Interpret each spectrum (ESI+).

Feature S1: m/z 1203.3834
355.1190, 1.000 = C11H24NaO11+
445.2338, 0.792 = C27H34NaO4+
429.1385, 0.712 = C19H25O11+
371.1689, 0.661 = C18H27O8+
341.0294, 0.291 = C17H9O8+
281.0017, 0.250
519.2341, 0.236 = C29H36NaO7+
503.2565, 0.135
325.0548, 0.130 = C14H13O9+
267.0715, 0.101 = C9H15O9+
415.1418, 0.057 = C13H28NaO13+
1186.5430, 0.055
359.1386, 0.054 = C25H20NaO+
327.1094, 0.047
593.3566, 0.046
430.1385, 0.042
1116.3207, 0.040
251.0597, 0.038
Which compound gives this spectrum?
Tentative composition C58H68NaO26+. Confidence 0.53. Retention time: 65.6 min.

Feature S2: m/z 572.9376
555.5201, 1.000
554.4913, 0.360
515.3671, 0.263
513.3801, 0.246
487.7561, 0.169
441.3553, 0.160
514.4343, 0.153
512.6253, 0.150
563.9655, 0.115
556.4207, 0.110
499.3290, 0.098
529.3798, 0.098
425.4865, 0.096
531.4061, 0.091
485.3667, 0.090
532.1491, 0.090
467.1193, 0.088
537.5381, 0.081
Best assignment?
Reads as inorganic or metal-containing ion. A better scan would help confirm this. Confidence 0.78. Retention time: 78.3 min.

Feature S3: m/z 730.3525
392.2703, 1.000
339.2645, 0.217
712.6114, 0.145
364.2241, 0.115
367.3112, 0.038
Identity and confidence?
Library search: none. Formula candidates: C35H57NO13P+, score 0.16. Retention time: 62.4 min.

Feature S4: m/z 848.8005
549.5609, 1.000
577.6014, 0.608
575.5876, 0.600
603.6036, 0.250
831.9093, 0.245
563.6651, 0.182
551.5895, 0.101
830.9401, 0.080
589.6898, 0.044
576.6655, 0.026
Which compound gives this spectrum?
Tentative composition C54H106NO5+. Retention time: 72.2 min.

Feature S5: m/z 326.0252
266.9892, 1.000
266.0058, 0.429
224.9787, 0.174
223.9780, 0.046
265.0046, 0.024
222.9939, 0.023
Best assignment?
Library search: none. Formula candidates: C14H7F3NO5+, score 0.32. Neutral losses: C2H4O2 to 266.0058. Retention time: 88.1 min.

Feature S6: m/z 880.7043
821.6370, 1.000 = C47H91NaO7P+ (C3H9N lost)
184.0730, 0.417
880.7150, 0.320 = C50H100NNaO7P+ precursor
675.6621, 0.254
146.9816, 0.194 = C2H5NaO4P+
697.6463, 0.144
579.5245, 0.020
Best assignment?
Probably PC O-42:1, C50H100NO7P, as [M+Na]+. Confidence 0.75. Retention time: 79.7 min.

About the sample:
Source: Homo sapiens
Instrument: LTQ Orbitrap Velos
Time: 24 hours
Method: lipidomics, positive mode
Material: Calu-3 2B4 cells
Treatment: mock infection
Study: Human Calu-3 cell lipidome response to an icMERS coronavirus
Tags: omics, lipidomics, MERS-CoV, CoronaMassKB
